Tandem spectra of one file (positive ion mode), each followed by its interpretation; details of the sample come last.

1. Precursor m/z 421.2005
m/z: 85.0279 abundance: 100 annotation: C4H5O2+, m/z: 97.0643 abundance: 21 annotation: C6H9O+, m/z: 108.9428 abundance: 4, m/z: 115.0748 abundance: 8 annotation: C6H11O2+, m/z: 130.0497 abundance: 7 annotation: C5H8NO3+, m/z: 130.0861 abundance: 8 annotation: C6H12NO2+, m/z: 144.1017 abundance: 12 annotation: C7H14NO2+, m/z: 159.0475 abundance: 10 annotation: C7H11O2S+, m/z: 172.0798 abundance: 7, m/z: 176.0736 abundance: 35 annotation: C7H14NO2S+, m/z: 199.0961 abundance: 78 annotation: C10H15O4+, m/z: 274.1109 abundance: 15, m/z: 303.0900 abundance: 6, m/z: 319.3200 abundance: 5, m/z: 320.1143 abundance: 5 annotation: C13H22NO6S+, m/z: 421.2006 abundance: 15 annotation: C18H33N2O7S+ (precursor)
Call: Likely formula C18H32N2O7S ([M+H]+, ion C18H33N2O7S+). Likely class: Carboxylic acids and derivatives. It comes off at 497 s.
Chance of each structure for C18H32N2O7S [M+H]+: CCCC(CC(=O)OC(CC(=O)[O-])C[N+](C)(C)C)SCC(NC(C)=O)C(=O)O (in silico), p=18%; something else, p=82%

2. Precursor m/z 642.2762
m/z: 93.0333 abundance: 10 annotation: C6H5O+, m/z: 106.0412 abundance: 6, m/z: 121.0647 abundance: 15 annotation: C8H9O+, m/z: 125.0597 abundance: 7 annotation: C7H9O2+, m/z: 149.0597 abundance: 61 annotation: C9H9O2+, m/z: 153.0910 abundance: 22 annotation: C9H13O2+, m/z: 161.0594 abundance: 4 annotation: C10H9O2+, m/z: 167.0704 abundance: 5 annotation: C9H11O3+, m/z: 177.0547 abundance: 59 annotation: C10H9O3+, m/z: 181.0859 abundance: 58 annotation: C10H13O3+, m/z: 191.0701 abundance: 9 annotation: C11H11O3+, m/z: 193.0861 abundance: 15 annotation: C11H13O3+, m/z: 209.0808 abundance: 100 annotation: C11H13O4+, m/z: 369.1334 abundance: 12
Call: Likely formula C30H40O14 ([M+NH4]+, ion C30H44NO14+). It comes off at 497 s.

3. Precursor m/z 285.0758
m/z: 83.9716 abundance: 3, m/z: 242.0569 abundance: 17 annotation: C14H10O4+•, m/z: 270.0522 abundance: 19 annotation: C15H10O5+•, m/z: 285.0754 abundance: 100 annotation: C16H13O5+ (precursor)
Call: Ion formula C16H13O5+; adduct and structure open. It comes off at 500 s.
Chance of each structure: 2-(3-hydroxy-4-methoxyphenyl)chromenylium-5,7-diol, COc1ccc(-c2ccc3c(O)cc(O)cc3[o+]2)cc1O as [M]+, p=24%; 5,6-dihydroxy-2-(4-methoxyphenyl)chromen-4-one, COc1ccc(-c2cc(=O)c3c(O)c(O)ccc3o2)cc1 as [M+H]+, p=5%; something else, p=71%

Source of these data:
Instrument: Orbitrap Fusion
Run details: method: HSS T3 reversed-phase LC, positive ESI, Orbitrap Fusion; run type: pooled QC
Title: Sorghum Root Metabolomics
